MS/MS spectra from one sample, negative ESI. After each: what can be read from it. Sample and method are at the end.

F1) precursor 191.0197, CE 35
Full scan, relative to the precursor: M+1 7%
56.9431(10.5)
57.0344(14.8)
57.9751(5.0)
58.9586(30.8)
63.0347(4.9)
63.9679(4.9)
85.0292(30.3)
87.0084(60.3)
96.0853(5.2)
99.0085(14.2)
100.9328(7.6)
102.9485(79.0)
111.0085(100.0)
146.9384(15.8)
Likely Citric acid, O=C(O)CC(O)(CC(=O)O)C(=O)O (C6H8O7, [M-H]-). Likely class: Carboxylic acids and derivatives. Retention 3.1 min.
Possible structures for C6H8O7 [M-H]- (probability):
- Citric acid, O=C(O)CC(O)(CC(=O)O)C(=O)O: 0.86
- none of these: 0.14
Peak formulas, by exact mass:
- m/z 111.0085 C5H3O3- (CH4O4 lost)
- m/z 99.0085 C4H3O3- (C2H4O4 lost)
- m/z 87.0084 C3H3O3- (C3H4O4 lost)
- m/z 85.0292 C4H5O2- (C2H2O5 lost)
- m/z 57.0344 C3H5O- (C3H2O6 lost)

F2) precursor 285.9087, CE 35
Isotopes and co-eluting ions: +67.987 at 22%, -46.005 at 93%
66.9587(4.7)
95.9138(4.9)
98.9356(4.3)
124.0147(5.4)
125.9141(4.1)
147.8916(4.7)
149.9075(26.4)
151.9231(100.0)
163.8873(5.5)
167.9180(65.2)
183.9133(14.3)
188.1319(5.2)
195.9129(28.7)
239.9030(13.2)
Reads as inorganic or metal-containing ion. Retention 3.1 min.

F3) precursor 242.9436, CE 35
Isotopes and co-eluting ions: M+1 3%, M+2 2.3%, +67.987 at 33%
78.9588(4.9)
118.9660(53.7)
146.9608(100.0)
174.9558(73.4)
Reads as inorganic or metal-containing ion. Retention 3.2 min.

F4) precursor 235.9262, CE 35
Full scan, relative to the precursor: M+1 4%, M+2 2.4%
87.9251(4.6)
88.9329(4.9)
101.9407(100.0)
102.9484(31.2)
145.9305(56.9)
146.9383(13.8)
Reads as inorganic or metal-containing ion. Retention 3.1 min.

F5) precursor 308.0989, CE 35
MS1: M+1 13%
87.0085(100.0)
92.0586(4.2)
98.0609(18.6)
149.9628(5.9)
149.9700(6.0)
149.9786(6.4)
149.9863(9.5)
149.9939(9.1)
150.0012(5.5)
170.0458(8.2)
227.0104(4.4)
Tentatively N-acetylneuraminate, CC(=O)NC1C(O)CC(O)(C(=O)O)OC1C(O)C(O)CO (C11H19NO9, [M-H]-). Likely class: Organooxygen compounds. Retention 3.1 min.
Possible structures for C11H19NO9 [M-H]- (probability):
- N-acetylneuraminate, CC(=O)NC1C(O)CC(O)(C(=O)O)OC1C(O)C(O)CO: 0.68
- Aceneuramic acid, CC(=O)NC(C(O)CC(=O)C(=O)O)C(O)C(O)C(O)CO: 0.06
- none of these: 0.26
Peak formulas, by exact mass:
- m/z 170.0458 C7H8NO4- (C4H10O5 lost)
- m/z 98.0609 C5H8NO-
- m/z 87.0085 C3H3O3-

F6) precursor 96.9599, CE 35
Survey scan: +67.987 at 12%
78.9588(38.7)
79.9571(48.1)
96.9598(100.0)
Tentative composition HO4S-. Possibly formed in the source. Retention 3.2 min.

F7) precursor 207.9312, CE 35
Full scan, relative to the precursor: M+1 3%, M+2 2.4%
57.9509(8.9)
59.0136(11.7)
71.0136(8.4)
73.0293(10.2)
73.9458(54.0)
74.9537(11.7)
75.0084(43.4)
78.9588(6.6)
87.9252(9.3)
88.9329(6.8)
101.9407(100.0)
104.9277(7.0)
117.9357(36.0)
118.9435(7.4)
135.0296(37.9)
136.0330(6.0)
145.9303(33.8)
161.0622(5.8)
Reads as inorganic or metal-containing ion. Retention 3.1 min.

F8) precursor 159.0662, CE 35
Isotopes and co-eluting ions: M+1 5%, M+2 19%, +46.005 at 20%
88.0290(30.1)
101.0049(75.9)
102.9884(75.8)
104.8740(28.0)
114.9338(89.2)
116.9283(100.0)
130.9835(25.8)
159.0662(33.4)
Tentative composition C7H11O4-. This scan alone may not settle the call. Much of the strong signal is not assigned to this ion. Retention 3.1 min.

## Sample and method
Organism: Homo sapiens
Instrument: Thermo Fusion Tribrid Orbitrap
Treatment: before FMT-AID
Material: colon biopsy
Clinical group: ulcerative colitis
Run details: factor: Pre-FMT; chromatography: Reversed phase; ACQUITY UPLC CSH C18 (100 x 1 mm, 1.7 um); sample source: Biopsy
Dataset: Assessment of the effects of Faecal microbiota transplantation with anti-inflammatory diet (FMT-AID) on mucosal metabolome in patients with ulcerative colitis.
